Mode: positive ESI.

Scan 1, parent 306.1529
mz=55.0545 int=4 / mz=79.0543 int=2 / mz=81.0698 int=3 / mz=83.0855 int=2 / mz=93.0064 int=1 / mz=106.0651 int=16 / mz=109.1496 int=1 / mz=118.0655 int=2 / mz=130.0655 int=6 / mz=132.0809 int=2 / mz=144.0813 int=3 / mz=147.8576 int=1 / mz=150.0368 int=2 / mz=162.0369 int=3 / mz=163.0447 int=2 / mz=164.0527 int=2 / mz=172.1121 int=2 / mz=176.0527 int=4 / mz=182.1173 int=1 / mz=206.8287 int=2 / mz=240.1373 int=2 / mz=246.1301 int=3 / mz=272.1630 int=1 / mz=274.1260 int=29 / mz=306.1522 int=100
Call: Ion formula probably C17H24NO2S+. RT = 7.4 min.
Peak assignments: 306.1522 C17H24NO2S+ (precursor); 274.1260 C16H20NOS+ (CH4O lost); 182.1173 C10H16NO2+ (C7H8S lost); 176.0527 C10H10NS+ (C7H14O2 lost); 172.1121 C12H14N+ (C5H10O2S lost); 164.0527 C9H10NS+ (C8H14O2 lost); 162.0369 C9H8NS+ (C8H16O2 lost); 150.0368 C8H8NS+ (C9H16O2 lost); 144.0813 C10H10N+ (C7H14O2S lost); 132.0809 C9H10N+ (C8H14O2S lost); 130.0655 C9H8N+ (C8H16O2S lost); 118.0655 C8H8N+ (C9H16O2S lost); 106.0651 C7H8N+; 83.0855 C6H11+; 81.0698 C6H9+; 79.0543 C6H7+; 55.0545 C4H7+

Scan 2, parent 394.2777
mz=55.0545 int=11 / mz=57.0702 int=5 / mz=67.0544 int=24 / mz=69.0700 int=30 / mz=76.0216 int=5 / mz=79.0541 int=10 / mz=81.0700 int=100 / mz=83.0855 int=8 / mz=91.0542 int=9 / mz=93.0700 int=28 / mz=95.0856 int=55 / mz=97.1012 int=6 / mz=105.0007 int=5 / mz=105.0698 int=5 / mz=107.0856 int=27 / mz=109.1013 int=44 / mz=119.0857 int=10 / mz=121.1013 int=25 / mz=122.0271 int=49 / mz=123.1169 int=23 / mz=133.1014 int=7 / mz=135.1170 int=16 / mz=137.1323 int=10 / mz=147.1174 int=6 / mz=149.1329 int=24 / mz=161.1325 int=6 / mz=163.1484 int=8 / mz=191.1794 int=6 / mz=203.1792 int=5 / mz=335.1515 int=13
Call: Tentatively S-geranylgeranyl-cysteine, CC(C)=CCCC(C)=CCCC(C)=CCCC(C)=CCSCC(N)C(=O)O (C23H39NO2S, [M+H]+). Likely class: Prenol lipids. RT = 7.4 min.
Ranked candidates for C23H39NO2S [M+H]+: S-geranylgeranyl-cysteine, CC(C)=CCCC(C)=CCCC(C)=CCCC(C)=CCSCC(N)C(=O)O: 0.58; CC(C)=CCCC(C)=CCC(C=C(C)CCC=C(C)C)SCC(N)C(=O)O: 0.06; CC(C)=CCCC(C)=CCCC(C)=CCCC(C)=CCNC(CS)C(=O)O: 0.05; CC(C)=CCCC(C)=CCCC(C)=CCCC(C)=CCOC(=O)C(N)CS: 0.03; not listed: 0.28
Peak assignments: 203.1792 C15H23+ (C8H17NO2S lost); 191.1794 C14H23+; 163.1484 C12H19+; 161.1325 C12H17+; 149.1329 C11H17+; 147.1174 C11H15+; 137.1323 C10H17+; 135.1170 C10H15+; 133.1014 C10H13+; 123.1169 C9H15+; 122.0271 C3H8NO2S+; 121.1013 C9H13+; 119.0857 C9H11+; 109.1013 C8H13+; 107.0856 C8H11+; 105.0698 C8H9+; 105.0007 C3H5O2S+; 97.1012 C7H13+; 95.0856 C7H11+; 93.0700 C7H9+; 91.0542 C7H7+; 83.0855 C6H11+; 81.0700 C6H9+; 79.0541 C6H7+; 76.0216 C2H6NS+; 69.0700 C5H9+; 67.0544 C5H7+; 57.0702 C4H9+; 55.0545 C4H7+

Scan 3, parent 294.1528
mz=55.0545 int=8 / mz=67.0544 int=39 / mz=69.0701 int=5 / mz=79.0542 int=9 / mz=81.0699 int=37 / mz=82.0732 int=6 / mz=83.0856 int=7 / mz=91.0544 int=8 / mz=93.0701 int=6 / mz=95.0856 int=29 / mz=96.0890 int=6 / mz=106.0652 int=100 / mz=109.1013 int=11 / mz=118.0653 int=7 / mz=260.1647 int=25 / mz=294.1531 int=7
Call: Ion formula probably C16H24NO2S+. RT = 7.4 min.
Peak assignments: 294.1531 C16H24NO2S+ (precursor); 260.1647 C16H22NO2+ (H2S lost); 118.0653 C8H8N+ (C8H16O2S lost); 109.1013 C8H13+ (C8H11NO2S lost); 106.0652 C7H8N+ (C9H16O2S lost); 95.0856 C7H11+ (C9H13NO2S lost); 93.0701 C7H9+; 91.0544 C7H7+; 83.0856 C6H11+; 81.0699 C6H9+; 79.0542 C6H7+; 69.0701 C5H9+; 67.0544 C5H7+; 55.0545 C4H7+

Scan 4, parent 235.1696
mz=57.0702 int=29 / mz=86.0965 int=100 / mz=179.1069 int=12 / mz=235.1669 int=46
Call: Precursor loses C4H8 to 179.1069. By mass alone: 86.0965 C5H12N+, 57.0702 C4H9+. RT = 7.5 min

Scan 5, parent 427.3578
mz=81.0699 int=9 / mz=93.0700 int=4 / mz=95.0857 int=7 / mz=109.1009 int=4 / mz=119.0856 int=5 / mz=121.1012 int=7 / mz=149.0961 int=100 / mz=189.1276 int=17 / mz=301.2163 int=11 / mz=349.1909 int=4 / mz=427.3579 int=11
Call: C29H47O2+; most likely C29H46O2 as [M+H]+. No structure assigned. Likely class: Prenol lipids. RT = 7.5 min.
Ranked candidates for C29H46O2 [M+H]+: CC(C)=CCCC(C)=CCCC(C)CCCC1(C)CCc2c(C)c(O)c(C)c(C)c2O1: 0.14; CC(=CCCC1(C)CCc2c(C)cc(C)c(C)c2O1)CCC=C(C)CCCC(C)CO (in silico): 0.09; not listed: 0.77
Peak assignments: 427.3579 C29H47O2+ (precursor); 301.2163 C20H29O2+ (C9H18 lost); 189.1276 C13H17O+; 149.0961 C10H13O+; 121.1012 C9H13+; 119.0856 C9H11+; 109.1009 C8H13+; 95.0857 C7H11+; 93.0700 C7H9+; 81.0699 C6H9+

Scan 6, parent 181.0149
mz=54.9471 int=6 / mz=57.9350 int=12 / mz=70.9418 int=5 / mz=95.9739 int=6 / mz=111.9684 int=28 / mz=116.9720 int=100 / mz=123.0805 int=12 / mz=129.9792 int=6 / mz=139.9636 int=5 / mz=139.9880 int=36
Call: Reads as inorganic or metal-containing ion. RT = 7.5 min

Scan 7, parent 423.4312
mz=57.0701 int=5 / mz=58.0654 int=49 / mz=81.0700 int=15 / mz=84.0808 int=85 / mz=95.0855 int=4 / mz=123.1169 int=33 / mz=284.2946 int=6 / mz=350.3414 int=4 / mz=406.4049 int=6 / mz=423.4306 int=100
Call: Likely N-(2,2,6,6-tetramethylpiperidin-4-yl)octadecanamide, CCCCCCCCCCCCCCCCCC(=O)NC1CC(C)(C)NC(C)(C)C1 or a close isomer (C27H54N2O, [M+H]+). Likely class: Fatty Acyls. RT = 7.5 min.
Ranked candidates for C27H54N2O [M+H]+: N-(2,2,6,6-tetramethylpiperidin-4-yl)octadecanamide, CCCCCCCCCCCCCCCCCC(=O)NC1CC(C)(C)NC(C)(C)C1: 0.78; not listed: 0.22
Peak assignments: 423.4306 C27H55N2O+ (precursor); 406.4049 C27H52NO+ (NH3 lost); 350.3414 C23H44NO+ (C4H11N lost); 284.2946 C18H38NO+ (C9H17N lost); 123.1169 C9H15+; 95.0855 C7H11+; 84.0808 C5H10N+; 81.0700 C6H9+; 58.0654 C3H8N+; 57.0701 C4H9+

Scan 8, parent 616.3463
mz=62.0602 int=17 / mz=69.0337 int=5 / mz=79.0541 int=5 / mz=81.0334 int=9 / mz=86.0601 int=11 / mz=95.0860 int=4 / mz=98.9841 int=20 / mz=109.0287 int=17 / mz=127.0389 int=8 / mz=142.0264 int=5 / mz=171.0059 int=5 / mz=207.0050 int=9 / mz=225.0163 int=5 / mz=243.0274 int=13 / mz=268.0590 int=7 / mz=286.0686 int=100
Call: C27H55NO12P+; most likely C27H54NO12P as [M+H]+. No structure assigned. RT = 7.5 min.
Ranked candidates for C27H54NO12P [M+H]+: CCCCCCCCCCCCCCCC(=O)OCC(O)COC1OC(COP(=O)(O)OCCN)C(O)C(O)C1O (in silico): 0.17; not listed: 0.83
Peak assignments: 286.0686 C8H17NO8P+; 268.0590 C8H15NO7P+; 243.0274 C6H12O8P+; 225.0163 C6H10O7P+; 207.0050 C6H8O6P+; 171.0059 C3H8O6P+; 142.0264 C2H9NO4P+; 127.0389 C6H7O3+; 109.0287 C6H5O2+; 98.9841 H4O4P+; 95.0860 C7H11+; 86.0601 C4H8NO+; 81.0334 C5H5O+; 79.0541 C6H7+; 69.0337 C4H5O+; 62.0602 C2H8NO+

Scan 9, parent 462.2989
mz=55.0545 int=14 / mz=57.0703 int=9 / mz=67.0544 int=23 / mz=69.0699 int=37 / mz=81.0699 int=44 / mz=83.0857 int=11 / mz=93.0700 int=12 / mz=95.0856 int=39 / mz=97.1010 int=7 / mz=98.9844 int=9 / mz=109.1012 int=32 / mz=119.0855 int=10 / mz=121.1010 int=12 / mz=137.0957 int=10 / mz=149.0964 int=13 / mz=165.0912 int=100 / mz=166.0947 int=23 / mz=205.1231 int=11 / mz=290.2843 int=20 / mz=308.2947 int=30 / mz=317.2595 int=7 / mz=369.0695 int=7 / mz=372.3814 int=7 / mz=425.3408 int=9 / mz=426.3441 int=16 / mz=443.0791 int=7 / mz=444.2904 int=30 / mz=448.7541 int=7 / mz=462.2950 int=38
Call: Ion formula probably C23H45NO6P+. Another ion of the same compound would help confirm this. RT = 7.6 min.
Peak assignments: 462.2950 C23H45NO6P+ (precursor); 308.2947 C20H38NO+ (C3H7O5P lost); 290.2843 C20H36N+ (C3H9O6P lost); 205.1231 C13H17O2+; 165.0912 C10H13O2+; 149.0964 C10H13O+; 137.0957 C9H13O+; 121.1010 C9H13+; 119.0855 C9H11+; 109.1012 C8H13+; 98.9844 H4O4P+; 97.1010 C7H13+; 95.0856 C7H11+; 93.0700 C7H9+; 83.0857 C6H11+; 81.0699 C6H9+; 69.0699 C5H9+; 67.0544 C5H7+; 57.0703 C4H9+; 55.0545 C4H7+

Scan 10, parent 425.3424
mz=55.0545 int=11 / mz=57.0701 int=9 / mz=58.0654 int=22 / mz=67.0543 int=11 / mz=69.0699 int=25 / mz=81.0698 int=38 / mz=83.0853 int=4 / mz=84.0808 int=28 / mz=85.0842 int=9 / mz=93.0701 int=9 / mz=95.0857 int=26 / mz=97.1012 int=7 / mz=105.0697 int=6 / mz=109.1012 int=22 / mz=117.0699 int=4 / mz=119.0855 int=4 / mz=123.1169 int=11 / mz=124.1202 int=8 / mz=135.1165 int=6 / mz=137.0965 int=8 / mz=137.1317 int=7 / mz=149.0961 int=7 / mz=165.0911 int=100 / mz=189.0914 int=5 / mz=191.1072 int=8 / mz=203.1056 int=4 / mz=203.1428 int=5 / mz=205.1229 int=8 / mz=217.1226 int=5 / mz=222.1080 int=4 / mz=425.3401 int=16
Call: By mass alone: 149.0961 C10H13O+, 137.0965 C9H13O+, 135.1165 C10H15+, 123.1169 C9H15+, 109.1012 C8H13+, 105.0697 C8H9+, 97.1012 C7H13+, 95.0857 C7H11+, 93.0701 C7H9+, 84.0808 C5H10N+, 81.0698 C6H9+, 69.0699 C5H9+, 67.0543 C5H7+, 58.0654 C3H8N+, 57.0701 C4H9+, 55.0545 C4H7+. RT = 7.6 min

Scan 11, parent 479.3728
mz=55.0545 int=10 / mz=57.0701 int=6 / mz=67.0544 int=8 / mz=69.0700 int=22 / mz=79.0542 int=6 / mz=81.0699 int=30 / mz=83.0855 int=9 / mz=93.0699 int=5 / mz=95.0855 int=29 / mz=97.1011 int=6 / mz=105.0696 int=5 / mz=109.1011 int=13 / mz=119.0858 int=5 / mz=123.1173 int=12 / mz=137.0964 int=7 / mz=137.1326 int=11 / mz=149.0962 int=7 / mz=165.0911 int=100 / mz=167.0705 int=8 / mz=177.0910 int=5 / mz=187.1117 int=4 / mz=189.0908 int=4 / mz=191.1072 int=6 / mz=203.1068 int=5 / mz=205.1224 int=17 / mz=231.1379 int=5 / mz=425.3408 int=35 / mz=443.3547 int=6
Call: Tentatively Cc1c(C)c2c(c(C)c1O)CCC(C)(CCCC(C)CCCC(C)(O)CCC(O)C(C)(C)O)O2 or a related isomer (C29H50O5, [M+H]+). Likely class: Prenol lipids. RT = 7.6 min.
Ranked candidates for C29H50O5 [M+H]+: Cc1c(C)c2c(c(C)c1O)CCC(C)(CCCC(C)CCCC(C)(O)CCC(O)C(C)(C)O)O2: 0.12; CCC(O)C(O)CCC(C)(O)CCCC(C)CCCC1(C)CCc2c(C)c(O)c(C)c(C)c2O1: 0.06; Cc1c(C)c2c(c(C)c1O)CCC(C)(CCCC(CO)CCCC(CO)CCCC(C)CO)O2: 0.04; not listed: 0.78
Peak assignments: 425.3408 C29H45O2+ (3 H2O lost); 231.1379 C15H19O2+; 205.1224 C13H17O2+; 203.1068 C13H15O2+; 191.1072 C12H15O2+; 189.0908 C12H13O2+; 187.1117 C13H15O+; 177.0910 C11H13O2+; 167.0705 C9H11O3+; 165.0911 C10H13O2+; 149.0962 C10H13O+; 137.1326 C10H17+; 137.0964 C9H13O+; 123.1173 C9H15+; 119.0858 C9H11+; 109.1011 C8H13+; 105.0696 C8H9+; 97.1011 C7H13+; 95.0855 C7H11+; 93.0699 C7H9+; 83.0855 C6H11+; 81.0699 C6H9+; 79.0542 C6H7+; 69.0700 C5H9+; 67.0544 C5H7+; 57.0701 C4H9+; 55.0545 C4H7+

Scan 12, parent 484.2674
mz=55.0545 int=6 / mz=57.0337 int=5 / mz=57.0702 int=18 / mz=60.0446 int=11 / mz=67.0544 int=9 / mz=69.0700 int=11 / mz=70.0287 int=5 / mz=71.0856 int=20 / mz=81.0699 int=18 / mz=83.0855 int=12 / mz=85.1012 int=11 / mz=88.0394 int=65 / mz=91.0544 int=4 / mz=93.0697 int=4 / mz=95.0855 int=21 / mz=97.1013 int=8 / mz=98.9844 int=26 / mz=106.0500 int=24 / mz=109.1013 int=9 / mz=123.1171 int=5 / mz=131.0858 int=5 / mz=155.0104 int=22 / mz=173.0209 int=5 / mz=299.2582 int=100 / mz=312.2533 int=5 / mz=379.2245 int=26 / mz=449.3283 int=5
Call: A weak lead: LPS 15:0, C21H42NO9P, [M+H]+. RT = 7.6 min.
Peak assignments: 379.2245 C18H36O6P+ (C3H7NO3 lost); 312.2533 C18H34NO3+ (C3H9O6P lost); 299.2582 C18H35O3+ (C3H8NO6P lost); 173.0209 C3H10O6P+; 155.0104 C3H8O5P+; 131.0858 C10H11+; 123.1171 C9H15+; 109.1013 C8H13+; 106.0500 C3H8NO3+; 98.9844 H4O4P+; 97.1013 C7H13+; 95.0855 C7H11+; 93.0697 C7H9+; 91.0544 C7H7+; 88.0394 C3H6NO2+; 85.1012 C6H13+; 83.0855 C6H11+; 81.0699 C6H9+; 71.0856 C5H11+; 70.0287 C3H4NO+; 69.0700 C5H9+; 67.0544 C5H7+; 60.0446 C2H6NO+; 57.0702 C4H9+; 57.0337 C3H5O+; 55.0545 C4H7+

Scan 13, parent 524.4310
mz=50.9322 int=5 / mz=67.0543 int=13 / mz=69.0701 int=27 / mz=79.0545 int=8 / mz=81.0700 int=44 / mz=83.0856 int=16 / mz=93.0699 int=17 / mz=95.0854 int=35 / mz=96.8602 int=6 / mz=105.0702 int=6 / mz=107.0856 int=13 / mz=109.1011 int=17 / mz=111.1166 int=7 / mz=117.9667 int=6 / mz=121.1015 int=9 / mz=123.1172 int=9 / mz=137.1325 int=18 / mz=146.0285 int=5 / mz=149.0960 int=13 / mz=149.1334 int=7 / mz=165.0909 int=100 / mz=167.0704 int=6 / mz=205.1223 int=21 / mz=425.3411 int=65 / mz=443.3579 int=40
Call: C31H58NO5+; most likely C31H54O5 as [M+NH4]+. No structure assigned. RT = 7.6 min.
Peak assignments: 425.3411 C29H45O2+ (C2H13NO3 lost); 205.1223 C13H17O2+; 167.0704 C9H11O3+; 165.0909 C10H13O2+; 149.1334 C11H17+; 149.0960 C10H13O+; 137.1325 C10H17+; 123.1172 C9H15+; 121.1015 C9H13+; 111.1166 C8H15+; 109.1011 C8H13+; 107.0856 C8H11+; 105.0702 C8H9+; 95.0854 C7H11+; 93.0699 C7H9+; 83.0856 C6H11+; 81.0700 C6H9+; 79.0545 C6H7+; 69.0701 C5H9+; 67.0543 C5H7+

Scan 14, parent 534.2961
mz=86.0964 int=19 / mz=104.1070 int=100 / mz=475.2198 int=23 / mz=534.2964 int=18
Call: Probably LPC 16:0, C24H50NO7P, as [M+K]+. RT = 7.7 min.
Peak assignments: 534.2964 C24H50KNO7P+ (precursor); 104.1070 C5H14NO+; 86.0964 C5H12N+

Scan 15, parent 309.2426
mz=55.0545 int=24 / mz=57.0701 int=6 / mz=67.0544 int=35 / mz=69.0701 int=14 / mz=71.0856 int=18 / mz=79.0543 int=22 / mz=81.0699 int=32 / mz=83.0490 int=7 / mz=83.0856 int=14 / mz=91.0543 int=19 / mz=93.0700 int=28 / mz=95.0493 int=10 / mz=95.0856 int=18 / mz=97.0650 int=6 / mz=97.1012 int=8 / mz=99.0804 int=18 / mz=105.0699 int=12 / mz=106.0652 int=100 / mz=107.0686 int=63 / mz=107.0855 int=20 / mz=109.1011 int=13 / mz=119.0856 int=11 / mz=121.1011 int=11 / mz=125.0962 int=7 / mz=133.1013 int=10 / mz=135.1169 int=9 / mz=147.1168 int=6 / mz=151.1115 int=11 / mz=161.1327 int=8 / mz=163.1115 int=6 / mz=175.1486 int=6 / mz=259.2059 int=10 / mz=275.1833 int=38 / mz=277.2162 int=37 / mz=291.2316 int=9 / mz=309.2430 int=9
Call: Ion formula probably C19H33O3+. RT = 7.7 min.
Peak assignments: 309.2430 C19H33O3+ (precursor); 291.2316 C19H31O2+ (H2O lost); 277.2162 C18H29O2+ (CH4O lost); 259.2059 C18H27O+ (CH6O2 lost); 175.1486 C13H19+ (C6H14O3 lost); 163.1115 C11H15O+ (C8H18O2 lost); 161.1327 C12H17+ (C7H16O3 lost); 151.1115 C10H15O+ (C9H18O2 lost); 147.1168 C11H15+ (C8H18O3 lost); 135.1169 C10H15+ (C9H18O3 lost); 133.1013 C10H13+ (C9H20O3 lost); 125.0962 C8H13O+ (C11H20O2 lost); 121.1011 C9H13+ (C10H20O3 lost); 119.0856 C9H11+ (C10H22O3 lost); 109.1011 C8H13+; 107.0855 C8H11+; 105.0699 C8H9+; 99.0804 C6H11O+; 97.1012 C7H13+; 97.0650 C6H9O+; 95.0856 C7H11+; 95.0493 C6H7O+; 93.0700 C7H9+; 91.0543 C7H7+; 83.0856 C6H11+; 83.0490 C5H7O+; 81.0699 C6H9+; 79.0543 C6H7+; 71.0856 C5H11+; 69.0701 C5H9+; 67.0544 C5H7+; 57.0701 C4H9+; 55.0545 C4H7+

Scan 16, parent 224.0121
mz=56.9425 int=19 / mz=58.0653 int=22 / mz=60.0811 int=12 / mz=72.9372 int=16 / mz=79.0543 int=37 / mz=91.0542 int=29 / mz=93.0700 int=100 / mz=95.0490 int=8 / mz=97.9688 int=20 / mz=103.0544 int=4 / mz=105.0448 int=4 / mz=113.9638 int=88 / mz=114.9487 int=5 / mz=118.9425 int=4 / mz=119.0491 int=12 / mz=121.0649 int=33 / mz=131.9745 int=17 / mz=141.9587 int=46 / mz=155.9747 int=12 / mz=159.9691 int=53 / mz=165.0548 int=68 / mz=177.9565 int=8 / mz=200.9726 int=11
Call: Reads as inorganic or metal-containing ion. This scan alone may not settle the call. RT = 7.7 min

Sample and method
Source: Mus musculus
Mass spectrometer: Q Exactive
Study: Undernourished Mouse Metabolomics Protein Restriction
